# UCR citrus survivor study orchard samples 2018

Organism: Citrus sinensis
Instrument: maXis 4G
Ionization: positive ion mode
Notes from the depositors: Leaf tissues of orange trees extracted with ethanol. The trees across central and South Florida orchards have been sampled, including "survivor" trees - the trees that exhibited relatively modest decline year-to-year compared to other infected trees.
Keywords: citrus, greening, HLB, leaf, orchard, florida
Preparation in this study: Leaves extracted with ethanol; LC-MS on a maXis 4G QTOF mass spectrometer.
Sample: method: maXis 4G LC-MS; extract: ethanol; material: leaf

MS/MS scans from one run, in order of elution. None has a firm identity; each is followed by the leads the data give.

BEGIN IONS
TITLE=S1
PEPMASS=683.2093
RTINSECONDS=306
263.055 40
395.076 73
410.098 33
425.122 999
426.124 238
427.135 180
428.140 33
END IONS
Ranked ion formulas (unconfirmed): C33H35N2O14+ (98% of fragment height).

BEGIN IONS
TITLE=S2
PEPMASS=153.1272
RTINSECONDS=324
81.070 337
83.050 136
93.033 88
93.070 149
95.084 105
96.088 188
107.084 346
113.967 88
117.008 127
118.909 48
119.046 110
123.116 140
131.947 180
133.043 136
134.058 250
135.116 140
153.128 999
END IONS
Ion formula C10H17O+; adduct and structure open.

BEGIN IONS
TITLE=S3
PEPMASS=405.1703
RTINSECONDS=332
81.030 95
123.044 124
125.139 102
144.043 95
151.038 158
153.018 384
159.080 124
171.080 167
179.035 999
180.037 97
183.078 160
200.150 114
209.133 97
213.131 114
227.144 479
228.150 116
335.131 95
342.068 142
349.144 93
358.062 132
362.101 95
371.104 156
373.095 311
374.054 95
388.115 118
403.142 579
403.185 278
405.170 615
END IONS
Best ion formula, uncertain: C25H25O5+. A better scan would help confirm this.
Assigned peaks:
  405.170 = C25H25O5+ precursor
  349.144 = C22H21O4+ (C3H4O lost)
  227.144 = C16H19O+
  179.035 = C9H7O4+
  171.080 = C12H11O+
  159.080 = C11H11O+
  153.018 = C7H5O4+
  151.038 = C8H7O3+
  123.044 = C7H7O2+
